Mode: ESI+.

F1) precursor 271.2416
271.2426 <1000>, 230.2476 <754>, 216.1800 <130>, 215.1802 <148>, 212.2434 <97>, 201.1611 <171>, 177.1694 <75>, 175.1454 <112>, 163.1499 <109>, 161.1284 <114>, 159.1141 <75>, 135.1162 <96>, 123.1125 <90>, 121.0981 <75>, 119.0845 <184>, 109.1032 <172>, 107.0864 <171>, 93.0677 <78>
Best ion formula, uncertain: C20H31+. Some main peaks are unassigned, so the spectrum may be mixed. Observed at 6.0 min.

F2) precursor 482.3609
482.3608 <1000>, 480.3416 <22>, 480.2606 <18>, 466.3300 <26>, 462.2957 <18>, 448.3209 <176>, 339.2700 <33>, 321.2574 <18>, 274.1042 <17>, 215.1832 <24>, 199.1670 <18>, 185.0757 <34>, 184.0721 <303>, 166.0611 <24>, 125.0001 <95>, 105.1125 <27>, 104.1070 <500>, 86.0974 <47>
Likely the lipid LPC O-16:0 (C24H52NO6P, [M+H]+). This scan alone may not settle the call. (p = 0.71). Observed at 6.0 min.
Assigned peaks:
  104.1070 = C5H14NO+
  125.0001 = C2H6O4P+
  184.0721 = C5H15NO4P+
  466.3300 = C23H49NO6P+ (CH4 lost)
  482.3608 = C24H53NO6P+ (precursor)

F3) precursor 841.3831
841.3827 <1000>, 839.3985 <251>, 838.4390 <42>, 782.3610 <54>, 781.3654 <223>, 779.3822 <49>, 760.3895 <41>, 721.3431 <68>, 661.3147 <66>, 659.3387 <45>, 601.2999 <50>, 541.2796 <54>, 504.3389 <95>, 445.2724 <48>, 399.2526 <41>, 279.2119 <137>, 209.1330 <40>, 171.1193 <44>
Best ion formula, uncertain: C39H62NaO18+. Another ion of the same compound would help confirm this. (p = 0.72). Observed at 6.0 min.
Assigned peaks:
  209.1330 = C16H17+
  279.2119 = C21H27+
  399.2526 = C25H35O4+
  504.3389 = C28H49NaO6+•
  541.2796 = C22H46NaO13+
  661.3147 = C33H50NaO12+
  760.3895 = C37H60O16+•
  779.3822 = C38H60NaO15+ (CH2O3 lost)
  781.3654 = C39H57O16+ (H5NaO2 lost)
  841.3827 = C39H62NaO18+ (precursor)

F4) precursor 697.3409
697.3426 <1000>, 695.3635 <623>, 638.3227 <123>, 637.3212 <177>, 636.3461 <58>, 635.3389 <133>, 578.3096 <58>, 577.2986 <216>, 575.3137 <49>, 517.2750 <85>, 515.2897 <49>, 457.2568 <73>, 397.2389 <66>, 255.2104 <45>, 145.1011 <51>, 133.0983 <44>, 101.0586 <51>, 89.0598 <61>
Best ion formula, uncertain: C33H54NaO14+. This scan alone may not settle the call. (p = 0.76). Observed at 6.0 min.
Assigned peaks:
  89.0598 = C4H9O2+
  101.0586 = C5H9O2+
  145.1011 = C11H13+
  255.2104 = C19H27+
  457.2568 = C25H38NaO6+
  517.2750 = C27H42NaO8+
  635.3389 = C32H52NaO11+ (CH2O3 lost)
  638.3227 = C31H51NaO12+•
  697.3426 = C33H54NaO14+ (precursor)

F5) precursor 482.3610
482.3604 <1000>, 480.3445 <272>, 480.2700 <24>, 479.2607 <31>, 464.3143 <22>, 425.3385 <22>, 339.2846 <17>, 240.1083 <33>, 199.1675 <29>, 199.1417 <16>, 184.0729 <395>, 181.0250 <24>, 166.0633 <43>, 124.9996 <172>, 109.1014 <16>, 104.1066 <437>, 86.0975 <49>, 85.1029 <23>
Likely the lipid LPC O-16:0 (C24H52NO6P, [M+H]+). (p = 0.72). Observed at 6.0 min.
Assigned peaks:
  104.1066 = C5H14NO+
  124.9996 = C2H6O4P+
  166.0633 = C5H13NO3P+
  181.0250 = C5H10O5P+
  184.0729 = C5H15NO4P+
  425.3385 = C22H50O5P+ (C2H3NO lost)
  482.3604 = C24H53NO6P+ (precursor)

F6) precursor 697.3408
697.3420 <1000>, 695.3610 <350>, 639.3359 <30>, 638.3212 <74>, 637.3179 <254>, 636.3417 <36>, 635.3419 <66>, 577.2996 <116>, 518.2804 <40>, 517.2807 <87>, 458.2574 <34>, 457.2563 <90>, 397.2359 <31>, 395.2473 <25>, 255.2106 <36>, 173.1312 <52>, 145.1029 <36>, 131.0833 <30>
Best ion formula, uncertain: C33H54NaO14+. This scan alone may not settle the call. Observed at 6.0 min.

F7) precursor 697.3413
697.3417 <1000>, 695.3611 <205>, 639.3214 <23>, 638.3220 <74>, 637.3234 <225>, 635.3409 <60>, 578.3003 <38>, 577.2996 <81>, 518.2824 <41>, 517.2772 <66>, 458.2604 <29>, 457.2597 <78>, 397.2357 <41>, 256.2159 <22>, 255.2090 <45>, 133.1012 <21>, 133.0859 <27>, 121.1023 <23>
Best ion formula, uncertain: C33H54NaO14+. This scan alone may not settle the call. (p = 0.76). Observed at 6.0 min.
Assigned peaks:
  133.0859 = C6H13O3+
  133.1012 = C10H13+
  397.2357 = C23H34NaO4+
  517.2772 = C27H42NaO8+
  518.2824 = C27H43NaO8+•
  635.3409 = C32H52NaO11+ (CH2O3 lost)
  637.3234 = C33H49O12+ (H5NaO2 lost)
  697.3417 = C33H54NaO14+ (precursor)

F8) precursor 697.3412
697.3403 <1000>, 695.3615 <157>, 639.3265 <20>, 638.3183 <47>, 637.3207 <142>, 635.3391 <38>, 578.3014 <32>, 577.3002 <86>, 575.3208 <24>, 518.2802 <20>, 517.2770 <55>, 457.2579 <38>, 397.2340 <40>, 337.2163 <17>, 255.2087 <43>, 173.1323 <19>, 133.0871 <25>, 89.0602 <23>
Best ion formula, uncertain: C33H54NaO14+. This scan alone may not settle the call. (p = 0.76). Observed at 6.0 min.
Assigned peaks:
  89.0602 = C4H9O2+
  173.1323 = C13H17+
  337.2163 = C23H29O2+
  397.2340 = C23H34NaO4+
  457.2579 = C25H38NaO6+
  517.2770 = C27H42NaO8+
  635.3391 = C32H52NaO11+ (CH2O3 lost)
  697.3403 = C33H54NaO14+ (precursor)

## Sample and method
Source: Homo sapiens
Instrument: maXis impact HD
Sample: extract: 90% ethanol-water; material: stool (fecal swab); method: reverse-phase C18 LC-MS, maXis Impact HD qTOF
Project: American Gut Phase 1 - Metabolomics
